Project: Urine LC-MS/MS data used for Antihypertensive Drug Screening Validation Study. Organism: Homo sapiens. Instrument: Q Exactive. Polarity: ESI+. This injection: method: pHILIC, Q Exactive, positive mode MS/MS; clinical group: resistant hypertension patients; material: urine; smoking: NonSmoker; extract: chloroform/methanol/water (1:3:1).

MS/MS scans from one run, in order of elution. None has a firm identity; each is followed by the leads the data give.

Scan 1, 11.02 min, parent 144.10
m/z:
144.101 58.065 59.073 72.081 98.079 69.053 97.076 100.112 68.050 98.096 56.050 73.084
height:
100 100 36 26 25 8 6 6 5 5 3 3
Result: Low-mass fragments fit 100.112 C6H14N+, 97.076 C5H9N2+, 72.081 C4H10N+, 68.050 C4H6N+, 58.065 C3H8N+.

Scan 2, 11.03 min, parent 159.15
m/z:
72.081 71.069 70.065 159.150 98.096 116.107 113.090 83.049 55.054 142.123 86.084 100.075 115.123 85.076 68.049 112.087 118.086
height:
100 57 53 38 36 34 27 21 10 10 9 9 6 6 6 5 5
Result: Low-mass fragments fit 116.107 C6H14NO+, 115.123 C6H15N2+, 100.075 C5H10NO+, 98.096 C6H12N+, 85.076 C4H9N2+, 72.081 C4H10N+, 70.065 C4H8N+, 55.054 C4H7+. Commonly read as 70.065 (proline immonium), though other structures fit.

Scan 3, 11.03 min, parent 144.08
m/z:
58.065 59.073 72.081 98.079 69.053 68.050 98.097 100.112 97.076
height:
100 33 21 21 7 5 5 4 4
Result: Low-mass fragments fit 68.050 C4H6N+.

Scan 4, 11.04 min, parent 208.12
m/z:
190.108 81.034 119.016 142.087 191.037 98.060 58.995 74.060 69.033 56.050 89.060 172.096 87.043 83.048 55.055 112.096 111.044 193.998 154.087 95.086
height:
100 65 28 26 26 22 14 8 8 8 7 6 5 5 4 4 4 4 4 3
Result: Low-mass fragments fit 142.087 C7H12NO2+, 74.060 C3H8NO+, 56.050 C3H6N+.

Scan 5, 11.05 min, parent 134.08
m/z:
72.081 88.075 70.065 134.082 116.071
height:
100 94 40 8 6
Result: Low-mass fragments fit 116.071 C5H10NO2+, 88.075 C4H10NO+, 72.081 C4H10N+, 70.065 C4H8N+. Commonly read as 70.065 (proline immonium), though other structures fit.

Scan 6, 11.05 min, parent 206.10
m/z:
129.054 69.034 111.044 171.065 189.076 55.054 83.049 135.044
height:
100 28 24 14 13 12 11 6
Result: Low-mass fragments fit 55.054 C4H7+.

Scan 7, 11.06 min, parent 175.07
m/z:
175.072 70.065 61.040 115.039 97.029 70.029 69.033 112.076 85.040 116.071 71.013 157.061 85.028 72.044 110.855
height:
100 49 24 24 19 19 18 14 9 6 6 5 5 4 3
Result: Low-mass fragments fit 157.061 C6H9N2O3+, 116.071 C5H10NO2+, 115.039 C5H7O3+, 112.076 C6H10NO+, 97.029 C5H5O2+, 85.040 C3H5N2O+, 72.044 C3H6NO+, 71.013 C3H3O2+, 70.065 C4H8N+, 70.029 C3H4NO+, 69.033 C4H5O+. Commonly read as 70.065 (proline immonium), though other structures fit.

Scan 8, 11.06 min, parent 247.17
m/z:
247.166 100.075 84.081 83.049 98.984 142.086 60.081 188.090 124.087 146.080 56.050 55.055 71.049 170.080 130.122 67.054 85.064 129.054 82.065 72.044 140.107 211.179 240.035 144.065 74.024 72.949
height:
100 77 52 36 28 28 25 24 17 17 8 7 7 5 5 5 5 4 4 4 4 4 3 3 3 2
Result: Low-mass fragments fit 84.081 C5H10N+, 83.049 C5H7O+, 71.049 C4H7O+, 67.054 C5H7+, 60.081 C3H10N+, 56.050 C3H6N+, 55.055 C4H7+. Commonly read as 84.081 (lysine or pipecolate immonium), though other structures fit.

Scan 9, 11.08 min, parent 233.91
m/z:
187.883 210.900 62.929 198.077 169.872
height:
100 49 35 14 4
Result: Reads as inorganic or metal-containing ion. (p = 0.80)

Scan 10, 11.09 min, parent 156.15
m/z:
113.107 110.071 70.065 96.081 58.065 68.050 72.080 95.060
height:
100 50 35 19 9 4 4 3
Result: Low-mass fragments fit 113.107 C6H13N2+, 96.081 C6H10N+, 70.065 C4H8N+, 58.065 C3H8N+. Commonly read as 70.065 (proline immonium), though other structures fit.

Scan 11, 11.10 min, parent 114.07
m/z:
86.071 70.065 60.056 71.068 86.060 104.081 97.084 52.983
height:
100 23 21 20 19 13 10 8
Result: Not annotated.

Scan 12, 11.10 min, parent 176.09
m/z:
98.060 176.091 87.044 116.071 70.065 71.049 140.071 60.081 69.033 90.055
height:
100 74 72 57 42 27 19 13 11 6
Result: Low-mass fragments fit 98.060 C5H8NO+, 90.055 C3H8NO2+, 87.044 C4H7O2+, 71.049 C4H7O+, 70.065 C4H8N+, 69.033 C4H5O+, 60.081 C3H10N+. Commonly read as 70.065 (proline immonium), though other structures fit.

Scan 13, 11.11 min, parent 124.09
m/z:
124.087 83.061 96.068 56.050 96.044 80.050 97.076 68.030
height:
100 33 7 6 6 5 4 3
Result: Unassigned.

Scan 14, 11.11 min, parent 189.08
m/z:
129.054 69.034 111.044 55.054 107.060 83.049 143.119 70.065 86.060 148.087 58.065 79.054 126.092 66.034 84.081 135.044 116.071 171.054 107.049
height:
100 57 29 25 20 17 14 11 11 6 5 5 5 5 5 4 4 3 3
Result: Low-mass fragments fit 86.060 C4H8NO+, 83.049 C5H7O+, 79.054 C6H7+, 70.065 C4H8N+, 69.034 C4H5O+, 58.065 C3H8N+, 55.054 C4H7+.

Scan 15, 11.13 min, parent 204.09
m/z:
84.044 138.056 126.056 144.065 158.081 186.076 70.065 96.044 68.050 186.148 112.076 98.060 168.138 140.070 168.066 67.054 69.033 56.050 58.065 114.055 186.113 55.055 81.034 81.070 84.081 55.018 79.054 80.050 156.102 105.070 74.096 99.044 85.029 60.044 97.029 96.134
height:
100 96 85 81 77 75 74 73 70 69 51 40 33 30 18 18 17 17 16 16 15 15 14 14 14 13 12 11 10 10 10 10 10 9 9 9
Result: Low-mass fragments fit 112.076 C6H10NO+, 98.060 C5H8NO+, 96.044 C5H6NO+, 84.081 C5H10N+, 84.044 C4H6NO+, 81.070 C6H9+, 81.034 C5H5O+, 80.050 C5H6N+, 79.054 C6H7+, 74.096 C4H12N+, 70.065 C4H8N+, 69.033 C4H5O+, 68.050 C4H6N+, 67.054 C5H7+, 60.044 C2H6NO+, 58.065 C3H8N+, 56.050 C3H6N+, 55.055 C4H7+, 55.018 C3H3O+. Commonly read as 84.044 (glutamate or glutamine fragment), 70.065 (proline immonium), though other structures fit.
